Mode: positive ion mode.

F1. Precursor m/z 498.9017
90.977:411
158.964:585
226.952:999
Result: Probably not a sample metabolite as such: salt cluster ion, C7H3O10F6Na6+. Observed at 106 s.

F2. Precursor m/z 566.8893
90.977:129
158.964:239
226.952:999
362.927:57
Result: Likely inorganic or metal-containing ion. Observed at 106 s.

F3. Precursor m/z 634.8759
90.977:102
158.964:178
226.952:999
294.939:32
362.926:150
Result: Likely inorganic or metal-containing ion. Observed at 107 s.

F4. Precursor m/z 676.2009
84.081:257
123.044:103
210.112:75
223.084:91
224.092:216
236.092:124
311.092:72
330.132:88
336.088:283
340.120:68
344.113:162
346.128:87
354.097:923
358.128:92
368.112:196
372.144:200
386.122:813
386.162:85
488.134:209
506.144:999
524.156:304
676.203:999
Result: Ranked ion formulas (unconfirmed): C28H39NO16P+ (100% of fragment height); C35H34NO13+ (100% of fragment height). Low-mass fragments fit 123.044 C7H7O2+, 84.081 C5H10N+. Observed at 116 s.

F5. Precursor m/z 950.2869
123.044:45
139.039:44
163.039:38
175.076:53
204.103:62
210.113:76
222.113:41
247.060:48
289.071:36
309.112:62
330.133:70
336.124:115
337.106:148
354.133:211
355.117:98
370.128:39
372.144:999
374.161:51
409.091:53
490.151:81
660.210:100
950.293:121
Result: Ion formula probably C43H52NO23+. Another ion of the same compound would help confirm this. Observed at 117 s.
Peak formulas, by exact mass: 950.293: C43H52NO23+ precursor | 660.210: C35H34NO12+ | 490.151: C27H24NO8+ | 409.091: C22H17O8+ | 374.161: C20H24NO6+ | 372.144: C20H22NO6+ | 355.117: C20H19O6+ | 354.133: C20H20NO5+ | 337.106: C20H17O5+ | 336.124: C20H18NO4+ | 330.133: C18H20NO5+ | 309.112: C19H17O4+ | 247.060: C13H11O5+ | 222.113: C12H16NO3+ | 210.113: C11H16NO3+ | 204.103: C12H14NO2+ | 175.076: C11H11O2+ | 139.039: C7H7O3+ | 123.044: C7H7O2+

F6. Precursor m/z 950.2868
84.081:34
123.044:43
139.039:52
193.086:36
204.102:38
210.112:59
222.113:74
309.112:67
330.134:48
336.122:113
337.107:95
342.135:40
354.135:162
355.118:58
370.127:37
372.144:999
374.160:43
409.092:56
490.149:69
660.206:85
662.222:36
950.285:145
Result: Ion formula probably C43H52NO23+. Another ion of the same compound would help confirm this. Observed at 118 s.
Peak formulas, by exact mass: 950.285: C43H52NO23+ precursor | 490.149: C27H24NO8+ | 409.092: C22H17O8+ | 374.160: C20H24NO6+ | 372.144: C20H22NO6+ | 355.118: C20H19O6+ | 354.135: C20H20NO5+ | 342.135: C19H20NO5+ | 337.107: C20H17O5+ | 336.122: C20H18NO4+ | 330.134: C18H20NO5+ | 309.112: C19H17O4+ | 222.113: C12H16NO3+ | 210.112: C11H16NO3+ | 139.039: C7H7O3+ | 123.044: C7H7O2+

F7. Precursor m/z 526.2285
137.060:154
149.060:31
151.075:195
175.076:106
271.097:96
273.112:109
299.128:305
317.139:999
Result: Tentatively 4,7'-Epoxy-3'-methoxy-4',5,9,9'-lignanetetrol 9'-glucoside, COc1cc(C2Oc3c(O)cc(CCCO)cc3C2COC2OC(CO)C(O)C(O)C2O)ccc1O or a related isomer (C25H32O11, [M+NH4]+). Likely class: 2-arylbenzofuran flavonoids. Observed at 121 s.
Peak formulas, by exact mass: 317.139: C18H21O5+ | 299.128: C18H19O4+ | 273.112: C16H17O4+ | 271.097: C16H15O4+ | 175.076: C11H11O2+ | 151.075: C9H11O2+ | 137.060: C8H9O2+
Candidates for C25H32O11 [M+NH4]+, with the chance of each: 4,7'-Epoxy-3'-methoxy-4',5,9,9'-lignanetetrol 9'-glucoside, COc1cc(C2Oc3c(O)cc(CCCO)cc3C2COC2OC(CO)C(O)C(O)C2O)ccc1O 28% | Massonianoside D, COc1cc(C2Oc3c(O)cc(CCCO)cc3C2CO)ccc1OC1OC(CO)C(O)C(O)C1O 4% | something else 68%

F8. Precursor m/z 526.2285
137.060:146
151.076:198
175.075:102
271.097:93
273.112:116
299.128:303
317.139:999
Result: Tentatively 4,7'-Epoxy-3'-methoxy-4',5,9,9'-lignanetetrol 9'-glucoside, COc1cc(C2Oc3c(O)cc(CCCO)cc3C2COC2OC(CO)C(O)C(O)C2O)ccc1O or a related isomer (C25H32O11, [M+NH4]+). Likely class: 2-arylbenzofuran flavonoids. Observed at 124 s.
Peak formulas, by exact mass: 317.139: C18H21O5+ | 299.128: C18H19O4+ | 273.112: C16H17O4+ | 271.097: C16H15O4+ | 175.075: C11H11O2+ | 151.076: C9H11O2+ | 137.060: C8H9O2+
Candidates for C25H32O11 [M+NH4]+, with the chance of each: 4,7'-Epoxy-3'-methoxy-4',5,9,9'-lignanetetrol 9'-glucoside, COc1cc(C2Oc3c(O)cc(CCCO)cc3C2COC2OC(CO)C(O)C(O)C2O)ccc1O 28% | Massonianoside D, COc1cc(C2Oc3c(O)cc(CCCO)cc3C2CO)ccc1OC1OC(CO)C(O)C(O)C1O 4% | something else 68%

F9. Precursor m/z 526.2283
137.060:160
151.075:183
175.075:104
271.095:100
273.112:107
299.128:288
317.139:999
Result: Tentatively 4,7'-Epoxy-3'-methoxy-4',5,9,9'-lignanetetrol 9'-glucoside, COc1cc(C2Oc3c(O)cc(CCCO)cc3C2COC2OC(CO)C(O)C(O)C2O)ccc1O or a related isomer (C25H32O11, [M+NH4]+). Likely class: 2-arylbenzofuran flavonoids. Observed at 125 s.
Peak formulas, by exact mass: 317.139: C18H21O5+ | 299.128: C18H19O4+ | 273.112: C16H17O4+ | 271.095: C16H15O4+ | 175.075: C11H11O2+ | 151.075: C9H11O2+ | 137.060: C8H9O2+
Candidates for C25H32O11 [M+NH4]+, with the chance of each: 4,7'-Epoxy-3'-methoxy-4',5,9,9'-lignanetetrol 9'-glucoside, COc1cc(C2Oc3c(O)cc(CCCO)cc3C2COC2OC(CO)C(O)C(O)C2O)ccc1O 28% | Massonianoside D, COc1cc(C2Oc3c(O)cc(CCCO)cc3C2CO)ccc1OC1OC(CO)C(O)C(O)C1O 4% | something else 68%

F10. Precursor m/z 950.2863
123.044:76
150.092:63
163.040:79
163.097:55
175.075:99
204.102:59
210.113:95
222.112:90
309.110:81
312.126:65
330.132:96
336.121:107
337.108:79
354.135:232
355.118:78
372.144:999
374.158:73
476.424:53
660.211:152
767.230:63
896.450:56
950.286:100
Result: Low-mass fragments fit 150.092 C9H12NO+, 123.044 C7H7O2+. Observed at 125 s.

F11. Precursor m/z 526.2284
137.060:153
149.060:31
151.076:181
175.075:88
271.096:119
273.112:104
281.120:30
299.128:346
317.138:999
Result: Tentatively 4,7'-Epoxy-3'-methoxy-4',5,9,9'-lignanetetrol 9'-glucoside, COc1cc(C2Oc3c(O)cc(CCCO)cc3C2COC2OC(CO)C(O)C(O)C2O)ccc1O or a related isomer (C25H32O11, [M+NH4]+). Likely class: 2-arylbenzofuran flavonoids. Observed at 126 s.
Peak formulas, by exact mass: 317.138: C18H21O5+ | 299.128: C18H19O4+ | 273.112: C16H17O4+ | 271.096: C16H15O4+ | 175.075: C11H11O2+ | 151.076: C9H11O2+ | 137.060: C8H9O2+
Candidates for C25H32O11 [M+NH4]+, with the chance of each: 4,7'-Epoxy-3'-methoxy-4',5,9,9'-lignanetetrol 9'-glucoside, COc1cc(C2Oc3c(O)cc(CCCO)cc3C2COC2OC(CO)C(O)C(O)C2O)ccc1O 28% | Massonianoside D, COc1cc(C2Oc3c(O)cc(CCCO)cc3C2CO)ccc1OC1OC(CO)C(O)C(O)C1O 4% | something else 68%

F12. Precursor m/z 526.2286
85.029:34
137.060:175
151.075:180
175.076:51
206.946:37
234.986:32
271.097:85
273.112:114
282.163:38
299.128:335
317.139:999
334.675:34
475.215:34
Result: Tentatively 4,7'-Epoxy-3'-methoxy-4',5,9,9'-lignanetetrol 9'-glucoside, COc1cc(C2Oc3c(O)cc(CCCO)cc3C2COC2OC(CO)C(O)C(O)C2O)ccc1O or a related isomer (C25H32O11, [M+NH4]+). Likely class: 2-arylbenzofuran flavonoids. Observed at 127 s.
Peak formulas, by exact mass: 317.139: C18H21O5+ | 299.128: C18H19O4+ | 273.112: C16H17O4+ | 271.097: C16H15O4+ | 175.076: C11H11O2+ | 151.075: C9H11O2+ | 137.060: C8H9O2+
Candidates for C25H32O11 [M+NH4]+, with the chance of each: 4,7'-Epoxy-3'-methoxy-4',5,9,9'-lignanetetrol 9'-glucoside, COc1cc(C2Oc3c(O)cc(CCCO)cc3C2COC2OC(CO)C(O)C(O)C2O)ccc1O 28% | Massonianoside D, COc1cc(C2Oc3c(O)cc(CCCO)cc3C2CO)ccc1OC1OC(CO)C(O)C(O)C1O 4% | something else 68%

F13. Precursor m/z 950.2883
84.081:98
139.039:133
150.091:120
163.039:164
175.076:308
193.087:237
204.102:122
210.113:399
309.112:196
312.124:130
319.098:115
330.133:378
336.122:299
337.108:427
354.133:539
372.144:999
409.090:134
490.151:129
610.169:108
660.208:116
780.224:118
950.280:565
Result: Low-mass fragments fit 84.081 C5H10N+. Observed at 137 s.

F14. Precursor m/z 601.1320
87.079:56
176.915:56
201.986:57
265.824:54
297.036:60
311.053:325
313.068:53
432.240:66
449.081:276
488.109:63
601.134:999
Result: Composition C30H26NaO12+; not identified further. A better scan would help confirm this. Observed at 140 s.

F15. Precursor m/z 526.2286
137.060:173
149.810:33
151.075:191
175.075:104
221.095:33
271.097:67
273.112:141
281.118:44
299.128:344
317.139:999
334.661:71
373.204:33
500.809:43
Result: Tentatively 4,7'-Epoxy-3'-methoxy-4',5,9,9'-lignanetetrol 9'-glucoside, COc1cc(C2Oc3c(O)cc(CCCO)cc3C2COC2OC(CO)C(O)C(O)C2O)ccc1O or a related isomer (C25H32O11, [M+NH4]+). Likely class: 2-arylbenzofuran flavonoids. Observed at 159 s.
Peak formulas, by exact mass: 317.139: C18H21O5+ | 299.128: C18H19O4+ | 281.118: C18H17O3+ | 273.112: C16H17O4+ | 271.097: C16H15O4+ | 175.075: C11H11O2+ | 151.075: C9H11O2+ | 137.060: C8H9O2+
Candidates for C25H32O11 [M+NH4]+, with the chance of each: 4,7'-Epoxy-3'-methoxy-4',5,9,9'-lignanetetrol 9'-glucoside, COc1cc(C2Oc3c(O)cc(CCCO)cc3C2COC2OC(CO)C(O)C(O)C2O)ccc1O 28% | Massonianoside D, COc1cc(C2Oc3c(O)cc(CCCO)cc3C2CO)ccc1OC1OC(CO)C(O)C(O)C1O 4% | something else 68%

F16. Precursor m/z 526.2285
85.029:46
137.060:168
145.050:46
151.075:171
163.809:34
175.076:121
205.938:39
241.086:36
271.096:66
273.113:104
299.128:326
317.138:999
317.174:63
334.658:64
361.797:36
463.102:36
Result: Tentatively 4,7'-Epoxy-3'-methoxy-4',5,9,9'-lignanetetrol 9'-glucoside, COc1cc(C2Oc3c(O)cc(CCCO)cc3C2COC2OC(CO)C(O)C(O)C2O)ccc1O or a related isomer (C25H32O11, [M+NH4]+). Likely class: 2-arylbenzofuran flavonoids. Observed at 161 s.
Peak formulas, by exact mass: 317.174: C19H25O4+ | 317.138: C18H21O5+ | 299.128: C18H19O4+ | 273.113: C16H17O4+ | 271.096: C16H15O4+ | 175.076: C11H11O2+ | 151.075: C9H11O2+ | 145.050: C6H9O4+ | 137.060: C8H9O2+ | 85.029: C4H5O2+
Candidates for C25H32O11 [M+NH4]+, with the chance of each: 4,7'-Epoxy-3'-methoxy-4',5,9,9'-lignanetetrol 9'-glucoside, COc1cc(C2Oc3c(O)cc(CCCO)cc3C2COC2OC(CO)C(O)C(O)C2O)ccc1O 28% | Massonianoside D, COc1cc(C2Oc3c(O)cc(CCCO)cc3C2CO)ccc1OC1OC(CO)C(O)C(O)C1O 4% | something else 68%

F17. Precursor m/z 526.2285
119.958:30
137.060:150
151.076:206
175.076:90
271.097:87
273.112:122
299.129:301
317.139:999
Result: Tentatively 4,7'-Epoxy-3'-methoxy-4',5,9,9'-lignanetetrol 9'-glucoside, COc1cc(C2Oc3c(O)cc(CCCO)cc3C2COC2OC(CO)C(O)C(O)C2O)ccc1O or a related isomer (C25H32O11, [M+NH4]+). Likely class: 2-arylbenzofuran flavonoids. Observed at 162 s.
Peak formulas, by exact mass: 317.139: C18H21O5+ | 299.129: C18H19O4+ | 273.112: C16H17O4+ | 271.097: C16H15O4+ | 175.076: C11H11O2+ | 151.076: C9H11O2+ | 137.060: C8H9O2+
Candidates for C25H32O11 [M+NH4]+, with the chance of each: 4,7'-Epoxy-3'-methoxy-4',5,9,9'-lignanetetrol 9'-glucoside, COc1cc(C2Oc3c(O)cc(CCCO)cc3C2COC2OC(CO)C(O)C(O)C2O)ccc1O 28% | Massonianoside D, COc1cc(C2Oc3c(O)cc(CCCO)cc3C2CO)ccc1OC1OC(CO)C(O)C(O)C1O 4% | something else 68%

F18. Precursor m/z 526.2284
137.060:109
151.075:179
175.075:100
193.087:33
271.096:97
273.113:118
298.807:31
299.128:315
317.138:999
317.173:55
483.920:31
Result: Tentatively 4,7'-Epoxy-3'-methoxy-4',5,9,9'-lignanetetrol 9'-glucoside, COc1cc(C2Oc3c(O)cc(CCCO)cc3C2COC2OC(CO)C(O)C(O)C2O)ccc1O or a related isomer (C25H32O11, [M+NH4]+). Likely class: 2-arylbenzofuran flavonoids. Observed at 163 s.
Peak formulas, by exact mass: 317.173: C19H25O4+ | 317.138: C18H21O5+ | 299.128: C18H19O4+ | 273.113: C16H17O4+ | 271.096: C16H15O4+ | 175.075: C11H11O2+ | 151.075: C9H11O2+ | 137.060: C8H9O2+
Candidates for C25H32O11 [M+NH4]+, with the chance of each: 4,7'-Epoxy-3'-methoxy-4',5,9,9'-lignanetetrol 9'-glucoside, COc1cc(C2Oc3c(O)cc(CCCO)cc3C2COC2OC(CO)C(O)C(O)C2O)ccc1O 28% | Massonianoside D, COc1cc(C2Oc3c(O)cc(CCCO)cc3C2CO)ccc1OC1OC(CO)C(O)C(O)C1O 4% | something else 68%

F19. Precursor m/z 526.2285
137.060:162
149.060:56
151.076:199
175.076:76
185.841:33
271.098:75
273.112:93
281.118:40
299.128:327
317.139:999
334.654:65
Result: Tentatively 4,7'-Epoxy-3'-methoxy-4',5,9,9'-lignanetetrol 9'-glucoside, COc1cc(C2Oc3c(O)cc(CCCO)cc3C2COC2OC(CO)C(O)C(O)C2O)ccc1O or a related isomer (C25H32O11, [M+NH4]+). Likely class: 2-arylbenzofuran flavonoids. Observed at 164 s.
Peak formulas, by exact mass: 317.139: C18H21O5+ | 299.128: C18H19O4+ | 281.118: C18H17O3+ | 273.112: C16H17O4+ | 271.098: C16H15O4+ | 175.076: C11H11O2+ | 151.076: C9H11O2+ | 149.060: C9H9O2+ | 137.060: C8H9O2+
Candidates for C25H32O11 [M+NH4]+, with the chance of each: 4,7'-Epoxy-3'-methoxy-4',5,9,9'-lignanetetrol 9'-glucoside, COc1cc(C2Oc3c(O)cc(CCCO)cc3C2COC2OC(CO)C(O)C(O)C2O)ccc1O 28% | Massonianoside D, COc1cc(C2Oc3c(O)cc(CCCO)cc3C2CO)ccc1OC1OC(CO)C(O)C(O)C1O 4% | something else 68%

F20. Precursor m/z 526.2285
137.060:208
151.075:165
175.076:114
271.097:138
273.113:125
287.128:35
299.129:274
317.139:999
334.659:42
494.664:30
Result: Tentatively 4,7'-Epoxy-3'-methoxy-4',5,9,9'-lignanetetrol 9'-glucoside, COc1cc(C2Oc3c(O)cc(CCCO)cc3C2COC2OC(CO)C(O)C(O)C2O)ccc1O or a related isomer (C25H32O11, [M+NH4]+). Likely class: 2-arylbenzofuran flavonoids. Observed at 165 s.
Peak formulas, by exact mass: 317.139: C18H21O5+ | 299.129: C18H19O4+ | 273.113: C16H17O4+ | 271.097: C16H15O4+ | 175.076: C11H11O2+ | 151.075: C9H11O2+ | 137.060: C8H9O2+
Candidates for C25H32O11 [M+NH4]+, with the chance of each: 4,7'-Epoxy-3'-methoxy-4',5,9,9'-lignanetetrol 9'-glucoside, COc1cc(C2Oc3c(O)cc(CCCO)cc3C2COC2OC(CO)C(O)C(O)C2O)ccc1O 28% | Massonianoside D, COc1cc(C2Oc3c(O)cc(CCCO)cc3C2CO)ccc1OC1OC(CO)C(O)C(O)C1O 4% | something else 68%

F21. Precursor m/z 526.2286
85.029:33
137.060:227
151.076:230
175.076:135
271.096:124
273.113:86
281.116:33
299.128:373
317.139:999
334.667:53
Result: Tentatively 4,7'-Epoxy-3'-methoxy-4',5,9,9'-lignanetetrol 9'-glucoside, COc1cc(C2Oc3c(O)cc(CCCO)cc3C2COC2OC(CO)C(O)C(O)C2O)ccc1O or a related isomer (C25H32O11, [M+NH4]+). Likely class: 2-arylbenzofuran flavonoids. Observed at 166 s.
Peak formulas, by exact mass: 317.139: C18H21O5+ | 299.128: C18H19O4+ | 273.113: C16H17O4+ | 271.096: C16H15O4+ | 175.076: C11H11O2+ | 151.076: C9H11O2+ | 137.060: C8H9O2+
Candidates for C25H32O11 [M+NH4]+, with the chance of each: 4,7'-Epoxy-3'-methoxy-4',5,9,9'-lignanetetrol 9'-glucoside, COc1cc(C2Oc3c(O)cc(CCCO)cc3C2COC2OC(CO)C(O)C(O)C2O)ccc1O 28% | Massonianoside D, COc1cc(C2Oc3c(O)cc(CCCO)cc3C2CO)ccc1OC1OC(CO)C(O)C(O)C1O 4% | something else 68%

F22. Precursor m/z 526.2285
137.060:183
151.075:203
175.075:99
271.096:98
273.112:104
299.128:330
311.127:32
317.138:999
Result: Tentatively 4,7'-Epoxy-3'-methoxy-4',5,9,9'-lignanetetrol 9'-glucoside, COc1cc(C2Oc3c(O)cc(CCCO)cc3C2COC2OC(CO)C(O)C(O)C2O)ccc1O or a related isomer (C25H32O11, [M+NH4]+). Likely class: 2-arylbenzofuran flavonoids. Observed at 167 s.
Peak formulas, by exact mass: 317.138: C18H21O5+ | 299.128: C18H19O4+ | 273.112: C16H17O4+ | 271.096: C16H15O4+ | 175.075: C11H11O2+ | 151.075: C9H11O2+ | 137.060: C8H9O2+
Candidates for C25H32O11 [M+NH4]+, with the chance of each: 4,7'-Epoxy-3'-methoxy-4',5,9,9'-lignanetetrol 9'-glucoside, COc1cc(C2Oc3c(O)cc(CCCO)cc3C2COC2OC(CO)C(O)C(O)C2O)ccc1O 28% | Massonianoside D, COc1cc(C2Oc3c(O)cc(CCCO)cc3C2CO)ccc1OC1OC(CO)C(O)C(O)C1O 4% | something else 68%

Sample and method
Source: Pinus banksiana
Acquired on: Orbitrap Fusion
This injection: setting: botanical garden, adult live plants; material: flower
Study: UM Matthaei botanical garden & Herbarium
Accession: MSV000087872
